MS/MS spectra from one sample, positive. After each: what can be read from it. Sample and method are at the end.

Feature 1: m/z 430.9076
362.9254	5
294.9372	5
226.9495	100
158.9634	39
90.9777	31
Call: Likely inorganic or metal-containing ion. (p = 0.80). Retention 10.3 min.

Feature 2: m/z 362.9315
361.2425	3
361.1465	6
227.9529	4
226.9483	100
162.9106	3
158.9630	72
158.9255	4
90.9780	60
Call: Probably not a sample metabolite as such: salt cluster ion, C2H9O10SNa6+. (p = 0.97). Retention 10.4 min.

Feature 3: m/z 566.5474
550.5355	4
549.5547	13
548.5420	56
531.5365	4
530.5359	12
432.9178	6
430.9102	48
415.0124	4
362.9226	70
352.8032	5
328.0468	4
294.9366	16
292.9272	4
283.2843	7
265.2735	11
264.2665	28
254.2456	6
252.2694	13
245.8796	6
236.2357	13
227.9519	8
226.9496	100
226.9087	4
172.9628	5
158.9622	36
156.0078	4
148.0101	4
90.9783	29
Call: Composition C36H72NO3+; not identified further. A better scan would help confirm this. Much of the strong signal is not assigned to this ion. Retention 10.4 min.

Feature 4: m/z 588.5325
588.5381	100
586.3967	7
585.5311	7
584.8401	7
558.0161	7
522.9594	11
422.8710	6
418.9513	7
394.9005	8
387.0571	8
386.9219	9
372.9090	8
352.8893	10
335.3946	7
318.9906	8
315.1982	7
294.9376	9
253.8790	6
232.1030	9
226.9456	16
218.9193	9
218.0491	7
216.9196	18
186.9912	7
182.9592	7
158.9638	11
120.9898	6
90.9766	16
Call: Ion formula probably C38H70NO3+. A better scan would help confirm this. Retention 10.4 min.

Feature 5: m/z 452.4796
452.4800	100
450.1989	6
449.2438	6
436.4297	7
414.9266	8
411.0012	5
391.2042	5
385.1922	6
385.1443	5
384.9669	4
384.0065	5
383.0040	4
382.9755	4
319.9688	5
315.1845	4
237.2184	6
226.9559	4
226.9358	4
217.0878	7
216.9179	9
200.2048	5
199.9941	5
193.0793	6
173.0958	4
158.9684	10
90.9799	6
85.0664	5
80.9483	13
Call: Ion formula probably C30H62NO+. A better scan would help confirm this. Retention 10.4 min.

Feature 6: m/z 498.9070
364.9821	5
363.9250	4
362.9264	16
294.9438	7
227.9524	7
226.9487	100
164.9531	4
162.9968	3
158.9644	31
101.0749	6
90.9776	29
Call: Likely inorganic or metal-containing ion. (p = 0.80). Retention 10.5 min.

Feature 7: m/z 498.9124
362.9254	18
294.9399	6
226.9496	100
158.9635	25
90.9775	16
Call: Likely inorganic or metal-containing ion. (p = 0.80). Retention 10.5 min.

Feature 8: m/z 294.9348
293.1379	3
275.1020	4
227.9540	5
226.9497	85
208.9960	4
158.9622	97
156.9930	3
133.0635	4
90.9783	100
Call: Likely inorganic or metal-containing ion. (p = 0.80). Retention 10.5 min.

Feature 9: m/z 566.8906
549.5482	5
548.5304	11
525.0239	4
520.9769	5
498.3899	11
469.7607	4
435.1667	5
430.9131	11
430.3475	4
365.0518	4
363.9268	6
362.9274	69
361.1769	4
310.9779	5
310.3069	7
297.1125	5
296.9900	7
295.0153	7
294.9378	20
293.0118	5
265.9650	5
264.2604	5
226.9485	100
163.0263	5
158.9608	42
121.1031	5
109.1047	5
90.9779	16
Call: Likely inorganic or metal-containing ion. (p = 0.80). Retention 10.5 min.

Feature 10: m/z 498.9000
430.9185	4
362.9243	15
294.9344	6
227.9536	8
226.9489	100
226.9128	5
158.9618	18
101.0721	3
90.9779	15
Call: Likely inorganic or metal-containing ion. (p = 0.80). Retention 10.5 min.

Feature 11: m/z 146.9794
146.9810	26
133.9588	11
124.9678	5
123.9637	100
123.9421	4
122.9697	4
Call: Likely inorganic or metal-containing ion. (p = 0.80). Retention 10.5 min.

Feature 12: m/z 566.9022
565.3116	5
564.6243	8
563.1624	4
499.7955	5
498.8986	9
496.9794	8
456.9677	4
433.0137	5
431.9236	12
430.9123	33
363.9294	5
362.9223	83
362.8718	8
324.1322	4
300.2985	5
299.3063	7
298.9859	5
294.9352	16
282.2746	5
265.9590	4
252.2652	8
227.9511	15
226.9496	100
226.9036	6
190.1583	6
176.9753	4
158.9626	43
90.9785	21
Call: Likely inorganic or metal-containing ion. (p = 0.80). Retention 10.5 min.

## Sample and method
Source: Homo sapiens
Mass spectrometer: impact
Preparation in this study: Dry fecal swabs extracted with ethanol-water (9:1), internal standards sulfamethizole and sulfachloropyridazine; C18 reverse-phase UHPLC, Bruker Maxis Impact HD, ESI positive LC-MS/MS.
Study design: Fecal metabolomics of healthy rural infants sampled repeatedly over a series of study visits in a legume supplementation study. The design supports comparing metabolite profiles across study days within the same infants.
Time: day 0
Material: feces
Method: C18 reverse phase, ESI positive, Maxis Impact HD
Clinical group: healthy
Extract: ethanol-water (9:1)
Title: Malawi Legume Study
Keywords: Stool, metabolomics
Accession: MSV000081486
